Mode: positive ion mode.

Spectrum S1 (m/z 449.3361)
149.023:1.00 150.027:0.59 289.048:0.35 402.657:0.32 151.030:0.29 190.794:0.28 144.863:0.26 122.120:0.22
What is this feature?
Tentative composition C26H45N2O4+. Elutes at 1895 s.

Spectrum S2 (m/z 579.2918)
301.141:1.00[C16H22NaO4+] 95.085:0.21[C7H11+] 109.101:0.16[C8H13+] 123.117:0.10[C9H15+] 97.101:0.09[C7H13+] 128.953:0.06 111.117:0.05[C8H15+] 135.117:0.04[C10H15+] 432.895:0.03 263.905:0.03
Best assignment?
Tentative composition C32H44NaO8+. (p = 0.59). Elutes at 1887 s.

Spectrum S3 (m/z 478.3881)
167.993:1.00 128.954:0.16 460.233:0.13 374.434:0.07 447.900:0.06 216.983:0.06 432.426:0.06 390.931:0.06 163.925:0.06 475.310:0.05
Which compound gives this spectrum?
Tentative composition C29H52NO4+. This scan alone may not settle the call. Some main peaks are unassigned, so the spectrum may be mixed. Elutes at 1915 s.

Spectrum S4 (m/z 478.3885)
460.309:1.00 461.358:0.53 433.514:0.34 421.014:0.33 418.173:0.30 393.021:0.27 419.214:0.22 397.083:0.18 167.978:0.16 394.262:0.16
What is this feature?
Tentative composition C29H52NO4+. Elutes at 1929 s.

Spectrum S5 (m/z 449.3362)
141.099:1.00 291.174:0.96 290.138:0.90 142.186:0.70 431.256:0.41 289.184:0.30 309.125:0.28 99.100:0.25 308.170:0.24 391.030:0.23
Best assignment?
Tentative composition C26H45N2O4+. This scan alone may not settle the call. Some main peaks are unassigned, so the spectrum may be mixed. Elutes at 1922 s.

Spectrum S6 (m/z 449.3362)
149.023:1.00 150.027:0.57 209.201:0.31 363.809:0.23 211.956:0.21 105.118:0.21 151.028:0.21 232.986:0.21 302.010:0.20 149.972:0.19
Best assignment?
Tentative composition C26H45N2O4+. Elutes at 1922 s.

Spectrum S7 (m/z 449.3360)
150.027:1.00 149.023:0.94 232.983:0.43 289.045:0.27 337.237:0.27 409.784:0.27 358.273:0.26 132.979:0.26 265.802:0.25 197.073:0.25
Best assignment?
Tentative composition C26H45N2O4+. This scan alone may not settle the call. Elutes at 1948 s.

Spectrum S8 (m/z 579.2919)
301.141:1.00[C16H22NaO4+] 95.085:0.21[C7H11+] 97.101:0.13[C7H13+] 109.101:0.12[C8H13+] 123.117:0.08[C9H15+] 239.236:0.06[C16H31O+] 579.285:0.06 376.213:0.04 408.958:0.04 498.486:0.04
Which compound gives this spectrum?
Tentative composition C32H44NaO8+. (p = 0.59). Elutes at 1901 s.

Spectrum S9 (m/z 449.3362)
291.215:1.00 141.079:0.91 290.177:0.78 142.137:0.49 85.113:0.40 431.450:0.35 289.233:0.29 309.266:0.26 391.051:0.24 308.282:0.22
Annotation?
Tentative composition C26H45N2O4+. This scan alone may not settle the call. Elutes at 1909 s.

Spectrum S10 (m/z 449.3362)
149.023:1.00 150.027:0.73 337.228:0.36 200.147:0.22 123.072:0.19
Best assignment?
Tentative composition C26H45N2O4+. Elutes at 1908 s.

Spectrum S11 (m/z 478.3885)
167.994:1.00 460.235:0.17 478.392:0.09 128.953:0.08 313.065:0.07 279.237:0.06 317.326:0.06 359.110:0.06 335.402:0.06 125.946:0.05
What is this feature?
Tentative composition C29H52NO4+. This scan alone may not settle the call. Some main peaks are unassigned, so the spectrum may be mixed. Elutes at 1928 s.

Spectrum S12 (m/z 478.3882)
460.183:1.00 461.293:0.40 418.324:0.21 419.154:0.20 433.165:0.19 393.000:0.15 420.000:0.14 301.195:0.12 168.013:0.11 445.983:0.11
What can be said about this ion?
Tentative composition C29H52NO4+. Some main peaks are unassigned, so the spectrum may be mixed. Elutes at 1877 s.

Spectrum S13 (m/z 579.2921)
301.141:1.00[C16H22NaO4+] 95.085:0.24[C7H11+] 109.101:0.20[C8H13+] 579.285:0.12 97.101:0.12[C7H13+] 123.117:0.10[C9H15+] 239.236:0.09[C16H31O+] 111.117:0.07[C8H15+] 469.329:0.06 357.152:0.05[C15H26NaO8+]
What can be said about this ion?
Tentative composition C32H44NaO8+. (p = 0.59). Elutes at 1927 s.

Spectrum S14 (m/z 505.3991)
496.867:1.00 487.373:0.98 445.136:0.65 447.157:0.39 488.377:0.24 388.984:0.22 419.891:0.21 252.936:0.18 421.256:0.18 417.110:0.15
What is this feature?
Tentative composition C30H53N2O4+. This scan alone may not settle the call. Some main peaks are unassigned, so the spectrum may be mixed. Elutes at 1950 s.

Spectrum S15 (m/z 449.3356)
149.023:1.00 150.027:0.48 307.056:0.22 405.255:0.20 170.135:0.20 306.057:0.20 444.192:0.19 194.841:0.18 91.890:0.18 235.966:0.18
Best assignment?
Tentative composition C26H45N2O4+. This scan alone may not settle the call. Elutes at 1882 s.

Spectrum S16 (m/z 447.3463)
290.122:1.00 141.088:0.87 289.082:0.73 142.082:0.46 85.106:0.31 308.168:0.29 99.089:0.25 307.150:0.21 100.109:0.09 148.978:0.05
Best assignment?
Tentative composition C28H47O4+. This scan alone may not settle the call. Some main peaks are unassigned, so the spectrum may be mixed. Elutes at 1953 s.

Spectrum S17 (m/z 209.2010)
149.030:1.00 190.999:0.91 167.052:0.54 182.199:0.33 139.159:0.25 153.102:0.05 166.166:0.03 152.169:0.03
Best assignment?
Tentative composition C13H25N2+. May be an in-source fragment. Some main peaks are unassigned, so the spectrum may be mixed. Elutes at 1936 s.

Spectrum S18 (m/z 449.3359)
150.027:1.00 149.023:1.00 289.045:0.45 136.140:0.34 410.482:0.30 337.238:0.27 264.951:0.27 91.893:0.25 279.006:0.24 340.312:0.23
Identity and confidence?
Tentative composition C26H45N2O4+. This scan alone may not settle the call. Elutes at 1961 s.

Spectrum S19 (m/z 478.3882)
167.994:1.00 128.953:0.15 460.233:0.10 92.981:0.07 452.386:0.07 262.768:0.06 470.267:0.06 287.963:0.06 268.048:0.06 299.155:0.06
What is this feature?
Tentative composition C29H52NO4+. This scan alone may not settle the call. Some main peaks are unassigned, so the spectrum may be mixed. Elutes at 1875 s.

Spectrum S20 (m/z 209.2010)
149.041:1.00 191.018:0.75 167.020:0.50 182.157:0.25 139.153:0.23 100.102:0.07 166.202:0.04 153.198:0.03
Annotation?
Tentative composition C13H25N2+. May be an in-source fragment. Some main peaks are unassigned, so the spectrum may be mixed. Elutes at 1896 s.

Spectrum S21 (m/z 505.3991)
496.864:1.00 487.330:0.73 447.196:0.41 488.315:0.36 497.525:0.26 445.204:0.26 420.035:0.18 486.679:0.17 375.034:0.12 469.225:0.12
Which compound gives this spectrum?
Tentative composition C30H53N2O4+. This scan alone may not settle the call. Some main peaks are unassigned, so the spectrum may be mixed. Elutes at 1900 s.

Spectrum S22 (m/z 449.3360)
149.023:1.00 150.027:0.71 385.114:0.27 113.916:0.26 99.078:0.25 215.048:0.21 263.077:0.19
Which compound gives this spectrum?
Tentative composition C26H45N2O4+. Elutes at 1974 s.

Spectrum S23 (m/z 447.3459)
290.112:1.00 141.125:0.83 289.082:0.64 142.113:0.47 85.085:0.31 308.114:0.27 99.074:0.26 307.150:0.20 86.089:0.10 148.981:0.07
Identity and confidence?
Tentative composition C28H47O4+. This scan alone may not settle the call. Some main peaks are unassigned, so the spectrum may be mixed. Elutes at 1887 s.

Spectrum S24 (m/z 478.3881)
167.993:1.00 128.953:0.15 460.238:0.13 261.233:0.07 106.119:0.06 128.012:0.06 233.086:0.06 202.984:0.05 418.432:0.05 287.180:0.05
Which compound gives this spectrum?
Tentative composition C29H52NO4+. This scan alone may not settle the call. Some main peaks are unassigned, so the spectrum may be mixed. Elutes at 1889 s.

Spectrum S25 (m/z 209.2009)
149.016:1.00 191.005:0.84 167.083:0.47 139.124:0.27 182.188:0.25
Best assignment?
Reads as siloxane background ion. This scan alone may not settle the call. (p = 0.93). Elutes at 1962 s.

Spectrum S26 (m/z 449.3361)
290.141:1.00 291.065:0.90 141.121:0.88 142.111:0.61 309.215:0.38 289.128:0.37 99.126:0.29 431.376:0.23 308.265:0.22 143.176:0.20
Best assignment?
Tentative composition C26H45N2O4+. This scan alone may not settle the call. Some main peaks are unassigned, so the spectrum may be mixed. Elutes at 1895 s.

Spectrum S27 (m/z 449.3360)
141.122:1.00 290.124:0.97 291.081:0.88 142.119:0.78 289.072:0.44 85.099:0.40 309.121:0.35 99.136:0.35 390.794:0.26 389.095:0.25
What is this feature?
Tentative composition C26H45N2O4+. This scan alone may not settle the call. Some main peaks are unassigned, so the spectrum may be mixed. Elutes at 1949 s.

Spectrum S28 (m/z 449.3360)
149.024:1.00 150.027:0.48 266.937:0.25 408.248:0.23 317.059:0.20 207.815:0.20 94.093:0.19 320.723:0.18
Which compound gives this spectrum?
Tentative composition C26H45N2O4+. Elutes at 1934 s.

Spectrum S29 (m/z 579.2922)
301.141:1.00[C16H22NaO4+] 95.085:0.23[C7H11+] 109.101:0.14[C8H13+] 123.116:0.12[C9H15+] 128.953:0.08 97.101:0.07[C7H13+] 239.238:0.07[C16H31O+] 111.117:0.04[C8H15+] 121.101:0.04[C9H13+] 403.089:0.03
Identity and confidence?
Tentative composition C32H44NaO8+. (p = 0.59). Elutes at 1953 s.

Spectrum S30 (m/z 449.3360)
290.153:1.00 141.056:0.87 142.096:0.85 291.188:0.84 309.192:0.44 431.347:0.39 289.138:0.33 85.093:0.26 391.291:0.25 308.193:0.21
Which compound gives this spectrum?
Tentative composition C26H45N2O4+. This scan alone may not settle the call. Elutes at 1974 s.

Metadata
Organism or sample type: Homo sapiens
Preparation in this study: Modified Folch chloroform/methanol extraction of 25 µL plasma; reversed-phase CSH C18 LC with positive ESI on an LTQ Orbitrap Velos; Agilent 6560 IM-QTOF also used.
Material: plasma
Extract: modified Folch chloroform/methanol
Method: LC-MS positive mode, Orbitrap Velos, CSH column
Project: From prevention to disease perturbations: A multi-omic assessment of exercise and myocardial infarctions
